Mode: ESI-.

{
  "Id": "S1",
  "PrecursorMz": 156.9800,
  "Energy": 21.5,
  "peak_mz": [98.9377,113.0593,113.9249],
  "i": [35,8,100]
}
Reads as inorganic or metal-containing ion. (p = 0.80). Retention 16.6 min.

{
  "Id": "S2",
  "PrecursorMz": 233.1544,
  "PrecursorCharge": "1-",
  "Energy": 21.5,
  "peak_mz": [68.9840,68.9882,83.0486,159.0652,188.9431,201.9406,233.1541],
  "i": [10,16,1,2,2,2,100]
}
Reads as inorganic or metal-containing ion. This scan alone may not settle the call. (p = 0.78). Retention 16.6 min.

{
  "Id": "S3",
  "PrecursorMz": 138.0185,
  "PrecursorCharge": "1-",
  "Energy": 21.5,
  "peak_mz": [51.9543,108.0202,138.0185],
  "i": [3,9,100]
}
Reads as inorganic or metal-containing ion. This scan alone may not settle the call. (p = 0.78). Retention 16.6 min.

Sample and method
Source: Solanum lycopersicum
Instrument: Thermo Q Exactive Plus Orbitrap
Run details: strain: Moneymaker; method: C30 reversed phase, negative mode; material: roots; extract: isopropanol/chloroform/methanol lipid extraction; treatment: hypoxia (48 h waterlogging); chromatography: Reversed phase; Thermo Accucore C30 (150 x 2.1mm,2.6um)
Project: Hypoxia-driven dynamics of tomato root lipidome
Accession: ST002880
